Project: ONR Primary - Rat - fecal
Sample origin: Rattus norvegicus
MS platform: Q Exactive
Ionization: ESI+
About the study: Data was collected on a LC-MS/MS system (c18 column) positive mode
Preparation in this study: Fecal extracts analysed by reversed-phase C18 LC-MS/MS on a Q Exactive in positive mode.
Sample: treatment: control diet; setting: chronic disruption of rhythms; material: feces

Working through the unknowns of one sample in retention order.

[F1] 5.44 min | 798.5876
145.1014: I = 147 "C11H13+"
149.1330: I = 36
215.1796: I = 52 "C16H23+"
245.1539: I = 36
309.2576: I = 623 "C23H33+"
310.2611: I = 91
319.2433: I = 56 "C24H31+"
337.2527: I = 195 "C24H33O+"
355.2635: I = 565 "C24H35O2+"
356.2678: I = 74
373.2739: I = 802 "C24H37O3+"
374.2779: I = 122
391.2846: I = 999 "C24H39O4+"
392.2873: I = 134
Best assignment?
[2M+NH4]+ of C24H38O4; probably 12-Ketolithocholic acid, CC(CCC(=O)O)C1CCC2C3CCC4CC(O)CCC4(C)C3CC(=O)C12C or a near isomer. Likely class: Steroids and steroid derivatives. This ion alone may not settle the call. Estimated probability 0.76.

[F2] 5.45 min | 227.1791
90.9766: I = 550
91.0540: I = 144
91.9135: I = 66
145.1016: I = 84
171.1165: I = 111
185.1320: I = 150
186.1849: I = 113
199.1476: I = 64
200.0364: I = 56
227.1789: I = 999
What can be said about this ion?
The ion is C17H23+. A better scan would help confirm this.

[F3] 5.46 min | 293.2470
55.0549: I = 89 "C4H7+"
67.0546: I = 637 "C5H7+"
69.0703: I = 152 "C5H9+"
79.0544: I = 143 "C6H7+"
81.0701: I = 999 "C6H9+"
83.0858: I = 87 "C6H11+"
93.0700: I = 176 "C7H9+"
95.0857: I = 996 "C7H11+"
99.0800: I = 59 "C6H11O+"
107.0857: I = 156 "C8H11+"
109.1013: I = 505 "C8H13+"
121.1012: I = 177 "C9H13+"
123.0809: I = 56 "C8H11O+"
123.1169: I = 302 "C9H15+"
131.0851: I = 74 "C10H11+"
133.1014: I = 67 "C10H13+"
135.1168: I = 191 "C10H15+"
137.1325: I = 183 "C10H17+"
145.1018: I = 50 "C11H13+"
147.1173: I = 53 "C11H15+"
149.0963: I = 59 "C10H13O+"
149.1330: I = 67 "C11H17+"
151.1120: I = 226 "C10H15O+"
151.1485: I = 63 "C11H19+"
159.1169: I = 73 "C12H15+"
161.1333: I = 57 "C12H17+"
163.1118: I = 56 "C11H15O+"
165.1266: I = 50 "C11H17O+"
168.1021: I = 259
173.1324: I = 163
177.1281: I = 66 "C12H17O+"
187.1483: I = 50
243.2101: I = 53 "C18H27+"
261.2214: I = 136 "C18H29O+"
275.2011: I = 73
293.2473: I = 173 "precursor"
Identity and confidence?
A weak lead: FA 18:3 methyl ester, C19H32O2, [M+H]+. Estimated probability 0.58.

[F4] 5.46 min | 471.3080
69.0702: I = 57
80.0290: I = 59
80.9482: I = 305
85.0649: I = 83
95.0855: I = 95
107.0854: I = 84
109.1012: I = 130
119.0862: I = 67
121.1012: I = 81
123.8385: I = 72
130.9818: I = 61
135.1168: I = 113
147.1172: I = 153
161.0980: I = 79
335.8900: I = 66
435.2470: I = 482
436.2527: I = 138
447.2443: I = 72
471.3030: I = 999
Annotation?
Small ions: 147.1172 C11H15+, 135.1168 C10H15+, 121.1012 C9H13+, 119.0862 C9H11+, 109.1012 C8H13+, 107.0854 C8H11+, 95.0855 C7H11+, 85.0649 C5H9O+, 69.0702 C5H9+. Formula: undetermined. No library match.

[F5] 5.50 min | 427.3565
69.0702: I = 36
81.0701: I = 123 "C6H9+"
93.0700: I = 25
95.0857: I = 43 "C7H11+"
97.1015: I = 35
101.1044: I = 27
109.1013: I = 58 "C8H13+"
121.1015: I = 34
123.1165: I = 39
131.0856: I = 27
145.1011: I = 49 "C11H13+"
147.1168: I = 36
149.0962: I = 999 "C10H13O+"
150.0998: I = 55
155.0107: I = 63
161.1325: I = 24
175.1119: I = 103 "C12H15O+"
189.1278: I = 132 "C13H17O+"
213.1641: I = 42 "C16H21+"
264.8677: I = 27
293.7018: I = 27
391.3027: I = 35
409.2044: I = 42
What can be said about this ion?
Ion C29H47O2+, likely [M+H]+ of C29H46O2; structure open. Likely class: Prenol lipids. Estimated probability 0.83.
Candidates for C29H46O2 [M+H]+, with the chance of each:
- CC(C)=CCCC(C)=CCCC(C)CCCC1(C)CCc2c(C)c(O)c(C)c(C)c2O1 (14%)
- CC(=CCCC1(C)CCc2c(C)cc(C)c(C)c2O1)CCC=C(C)CCCC(C)CO (in silico) (9%)
- something else (77%)

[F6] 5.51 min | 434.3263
69.0701: I = 999 "C5H9+"
72.0392: I = 661
91.9137: I = 756
121.1016: I = 780 "C9H13+"
123.0797: I = 666 "C8H11O+"
149.0959: I = 844 "C10H13O+"
157.1012: I = 724 "C12H13+"
161.1340: I = 762
What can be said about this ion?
Ion C26H44NO4+, likely [M+NH4]+ of C26H40O4; structure open. Estimated probability 0.70.
Candidates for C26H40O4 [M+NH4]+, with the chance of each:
- Methandriol dipropionate, CCC(=O)OC1CCC2(C)C(=CCC3C2CCC2(C)C3CCC2(C)OC(=O)CC)C1 (30%)
- CC(CCCC(C)(C)O)C1=CCC2C(=CC=C3CC(O)CC(O)C3=O)CCCC12C (6%)
- something else (64%)

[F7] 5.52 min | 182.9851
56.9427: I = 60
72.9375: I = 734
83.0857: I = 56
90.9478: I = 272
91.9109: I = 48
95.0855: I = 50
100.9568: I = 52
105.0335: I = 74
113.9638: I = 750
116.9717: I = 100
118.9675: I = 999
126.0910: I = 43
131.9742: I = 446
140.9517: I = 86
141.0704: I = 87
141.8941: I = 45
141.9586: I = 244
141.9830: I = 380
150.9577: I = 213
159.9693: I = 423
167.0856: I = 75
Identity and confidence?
Likely inorganic or metal-containing ion. Estimated probability 0.80.

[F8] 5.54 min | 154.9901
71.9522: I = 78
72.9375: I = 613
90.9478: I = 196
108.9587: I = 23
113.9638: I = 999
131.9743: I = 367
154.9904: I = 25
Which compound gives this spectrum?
Likely inorganic or metal-containing ion. Estimated probability 0.80.

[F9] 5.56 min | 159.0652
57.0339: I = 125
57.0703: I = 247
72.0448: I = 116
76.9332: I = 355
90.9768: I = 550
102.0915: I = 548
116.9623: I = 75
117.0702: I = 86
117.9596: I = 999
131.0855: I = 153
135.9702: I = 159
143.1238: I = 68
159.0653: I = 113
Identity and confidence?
Likely inorganic or metal-containing ion. A better scan would help confirm this. Estimated probability 0.78.

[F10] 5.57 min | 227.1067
69.0705: I = 31 "C5H9+"
73.9715: I = 17
81.0699: I = 27 "C6H9+"
90.9768: I = 424
91.0541: I = 167 "C7H7+"
95.0849: I = 35 "C7H11+"
96.8713: I = 19
97.0284: I = 19 "C5H5O2+"
105.0695: I = 21 "C8H9+"
109.1011: I = 30
116.1066: I = 22
117.0699: I = 328 "C9H9+"
121.0650: I = 143 "C8H9O+"
123.0443: I = 87 "C7H7O2+"
129.0698: I = 82 "C10H9+"
131.0855: I = 93 "C10H11+"
134.1623: I = 18
135.0440: I = 75 "C8H7O2+"
135.1164: I = 18
141.0696: I = 22 "C11H9+"
143.0860: I = 68 "C11H11+"
149.0599: I = 304 "C9H9O2+"
151.1479: I = 31
166.0772: I = 25
167.0850: I = 86 "C13H11+"
171.1176: I = 23 "C13H15+"
181.1017: I = 26 "C14H13+"
186.1855: I = 147
191.1802: I = 24
194.0736: I = 22
195.0809: I = 45 "C14H11O+"
209.0971: I = 25 "C15H13O+"
212.0835: I = 41
227.1067: I = 999 "precursor"
Annotation?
The ion is C15H15O2+. Estimated probability 1.00.

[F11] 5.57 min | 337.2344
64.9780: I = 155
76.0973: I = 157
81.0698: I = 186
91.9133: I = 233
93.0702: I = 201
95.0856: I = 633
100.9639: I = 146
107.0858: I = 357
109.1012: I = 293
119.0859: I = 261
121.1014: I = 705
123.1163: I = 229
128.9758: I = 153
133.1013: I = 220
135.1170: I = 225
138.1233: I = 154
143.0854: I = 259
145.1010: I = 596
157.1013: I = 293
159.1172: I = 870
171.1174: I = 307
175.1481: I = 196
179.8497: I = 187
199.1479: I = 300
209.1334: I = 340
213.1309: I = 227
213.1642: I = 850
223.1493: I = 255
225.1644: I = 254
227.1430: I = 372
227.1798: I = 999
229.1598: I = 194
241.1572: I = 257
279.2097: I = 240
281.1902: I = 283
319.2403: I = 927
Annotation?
Small ions: 135.1170 C10H15+, 133.1013 C10H13+, 123.1163 C9H15+, 121.1014 C9H13+, 119.0859 C9H11+, 109.1012 C8H13+, 107.0858 C8H11+, 95.0856 C7H11+, 93.0702 C7H9+, 81.0698 C6H9+. Formula: undetermined. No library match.

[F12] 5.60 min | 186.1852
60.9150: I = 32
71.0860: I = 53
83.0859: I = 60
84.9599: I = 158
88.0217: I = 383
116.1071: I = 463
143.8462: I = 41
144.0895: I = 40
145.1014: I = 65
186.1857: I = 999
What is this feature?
Ion C11H24NO+, likely [M+H]+ of C11H23NO; structure open.

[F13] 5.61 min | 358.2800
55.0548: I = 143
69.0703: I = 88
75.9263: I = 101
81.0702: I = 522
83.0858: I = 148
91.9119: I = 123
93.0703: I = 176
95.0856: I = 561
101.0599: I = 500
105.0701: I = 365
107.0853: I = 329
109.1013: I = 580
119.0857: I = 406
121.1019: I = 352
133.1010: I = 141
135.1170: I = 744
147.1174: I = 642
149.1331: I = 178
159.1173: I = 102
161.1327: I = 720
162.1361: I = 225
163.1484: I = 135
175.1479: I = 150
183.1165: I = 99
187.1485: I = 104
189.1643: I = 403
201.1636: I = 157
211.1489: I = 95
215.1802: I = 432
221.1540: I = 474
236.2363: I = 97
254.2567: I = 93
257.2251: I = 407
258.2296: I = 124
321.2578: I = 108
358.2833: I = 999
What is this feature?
Small ions: 149.1331 C11H17+, 147.1174 C11H15+, 135.1170 C10H15+, 133.1010 C10H13+, 121.1019 C9H13+, 119.0857 C9H11+, 109.1013 C8H13+, 107.0853 C8H11+, 105.0701 C8H9+, 101.0599 C5H9O2+, 95.0856 C7H11+, 93.0703 C7H9+, 83.0858 C6H11+, 81.0702 C6H9+, 69.0703 C5H9+, 55.0548 C4H7+. Formula: undetermined. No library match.

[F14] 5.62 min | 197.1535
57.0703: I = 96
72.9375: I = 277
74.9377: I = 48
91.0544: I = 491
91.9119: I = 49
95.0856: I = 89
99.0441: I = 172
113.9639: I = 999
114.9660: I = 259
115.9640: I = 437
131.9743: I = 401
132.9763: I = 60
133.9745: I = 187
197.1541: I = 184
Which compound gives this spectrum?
Likely inorganic or metal-containing ion. Estimated probability 0.80.

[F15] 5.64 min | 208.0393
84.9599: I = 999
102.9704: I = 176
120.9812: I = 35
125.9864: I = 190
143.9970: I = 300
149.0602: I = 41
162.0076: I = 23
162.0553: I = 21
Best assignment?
Likely calcium adduct ion: CaC7H10N3O2+. Estimated probability 0.80.

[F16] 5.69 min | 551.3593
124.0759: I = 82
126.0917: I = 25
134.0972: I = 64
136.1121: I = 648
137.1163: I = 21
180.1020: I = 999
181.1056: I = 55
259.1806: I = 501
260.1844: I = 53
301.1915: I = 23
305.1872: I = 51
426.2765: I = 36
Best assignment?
Small ions: 136.1121 C9H14N+, 134.0972 C9H12N+, 124.0759 C7H10NO+. Formula: undetermined. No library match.
